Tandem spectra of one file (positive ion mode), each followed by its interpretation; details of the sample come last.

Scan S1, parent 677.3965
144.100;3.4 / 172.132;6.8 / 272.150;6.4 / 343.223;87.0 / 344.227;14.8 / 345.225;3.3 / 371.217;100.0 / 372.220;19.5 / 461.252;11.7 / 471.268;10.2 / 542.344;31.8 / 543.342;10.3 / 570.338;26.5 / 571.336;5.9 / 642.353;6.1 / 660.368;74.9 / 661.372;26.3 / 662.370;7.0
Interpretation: Precursor loses NH3 to 660.368. Formula candidates: C31H57N4O12+, score 0.29; C43H53N2O5+, score 0.18; C36H57N2O10+, score 0.11. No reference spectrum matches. RT 20.2 min.

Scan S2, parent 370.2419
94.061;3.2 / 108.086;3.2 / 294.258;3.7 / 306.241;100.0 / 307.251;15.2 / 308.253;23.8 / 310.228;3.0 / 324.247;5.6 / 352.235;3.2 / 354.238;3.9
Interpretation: Formula candidates: C20H36NO3S+, score 0.52. The first would be C20H35NO3S as [M+H]+. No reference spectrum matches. RT 20.2 min.

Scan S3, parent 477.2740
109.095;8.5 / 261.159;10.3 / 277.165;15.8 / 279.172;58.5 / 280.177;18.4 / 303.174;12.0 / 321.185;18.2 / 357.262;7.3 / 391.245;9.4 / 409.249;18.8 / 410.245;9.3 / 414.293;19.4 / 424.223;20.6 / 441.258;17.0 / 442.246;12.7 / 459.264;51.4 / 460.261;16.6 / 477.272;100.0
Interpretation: Tentative composition C29H37N2O4+. This ion alone may not settle the call. Confidence 0.89. RT 20.4 min.
Peaks:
m/z 261.159 C15H21N2O2+
m/z 303.174 C22H23O+ (loss of C7H14N2O3)
m/z 321.185 C22H25O2+ (loss of C7H12N2O2)
m/z 409.249 C25H33N2O3+ (loss of C4H4O)
m/z 424.223 C29H30NO2+ (loss of 2 H2O + NH3)
m/z 459.264 C29H35N2O3+ (loss of H2O)
m/z 477.272 C29H37N2O4+ (precursor)

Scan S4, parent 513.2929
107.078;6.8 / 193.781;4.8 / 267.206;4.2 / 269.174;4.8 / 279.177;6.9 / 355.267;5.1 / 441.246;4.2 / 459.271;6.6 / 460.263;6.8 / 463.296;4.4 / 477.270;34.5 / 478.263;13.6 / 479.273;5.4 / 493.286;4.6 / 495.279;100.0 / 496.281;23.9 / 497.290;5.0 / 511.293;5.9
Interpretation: Precursor loses H2O to 495.279, 2 H2O to 477.270. Formula: undetermined. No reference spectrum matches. RT 20.1 min.

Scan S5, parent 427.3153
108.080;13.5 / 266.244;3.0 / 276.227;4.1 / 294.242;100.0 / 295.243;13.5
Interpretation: Formula candidates: C23H43N2O5+, score 0.16. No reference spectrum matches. RT 19.8 min.

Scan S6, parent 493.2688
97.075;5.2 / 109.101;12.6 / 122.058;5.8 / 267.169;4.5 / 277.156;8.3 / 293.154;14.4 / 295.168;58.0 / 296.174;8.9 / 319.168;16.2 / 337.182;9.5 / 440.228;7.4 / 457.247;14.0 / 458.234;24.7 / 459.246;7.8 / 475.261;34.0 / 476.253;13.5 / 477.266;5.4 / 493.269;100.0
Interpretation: Precursor loses 2 H2O to 457.247. Formula candidates: C29H37N2O5+, score 0.63. The first would be C29H36N2O5 as [M+H]+. Assuming C29H37N2O5+: fragments: 475.261 C29H35N2O4+, 458.234 C29H32NO4+, 457.247 C29H33N2O3+, 337.182 C22H25O3+, 319.168 C22H23O2+, 295.168 C20H23O2+, 293.154 C20H21O2+, 267.169 C14H23N2O3+, 122.058 C7H8NO+, 109.101 C8H13+, 97.075 C5H9N2+. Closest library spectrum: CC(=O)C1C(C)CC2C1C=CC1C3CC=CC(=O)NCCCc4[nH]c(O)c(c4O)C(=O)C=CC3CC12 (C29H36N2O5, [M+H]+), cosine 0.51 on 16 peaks; too weak to name it. RT 20.3 min.

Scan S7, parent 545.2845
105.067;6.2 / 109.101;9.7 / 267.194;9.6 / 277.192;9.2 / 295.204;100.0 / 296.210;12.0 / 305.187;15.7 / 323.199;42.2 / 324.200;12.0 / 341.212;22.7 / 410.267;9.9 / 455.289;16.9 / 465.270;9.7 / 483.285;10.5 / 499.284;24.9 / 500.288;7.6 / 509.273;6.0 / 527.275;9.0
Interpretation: Formula candidates: C25H47NaO9P+, score 0.18. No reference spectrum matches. RT 20.4 min.

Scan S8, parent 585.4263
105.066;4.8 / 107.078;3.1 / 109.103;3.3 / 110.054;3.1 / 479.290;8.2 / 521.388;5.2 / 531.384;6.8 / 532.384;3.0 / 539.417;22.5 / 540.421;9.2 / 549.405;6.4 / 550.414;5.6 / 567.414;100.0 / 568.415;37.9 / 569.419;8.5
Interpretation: Precursor loses H2O to 567.414, CH2O2 to 539.417. Formula candidates: C35H57N2O5+, score 0.47. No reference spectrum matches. RT 20.1 min.

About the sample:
Organism: Bacillus subtilis
MS platform: micrOTOF-Q II
Preparation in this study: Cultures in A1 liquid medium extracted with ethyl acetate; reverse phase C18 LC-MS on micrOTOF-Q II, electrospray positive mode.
This injection: method: C18 reverse phase, ESI positive, micrOTOF-Q II; extract: ethyl acetate; insecticidal activity class: C; material: bacterial culture extract; medium: A1 liquid medium
Title: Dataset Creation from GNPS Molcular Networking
Keywords: Marine, Bacteria
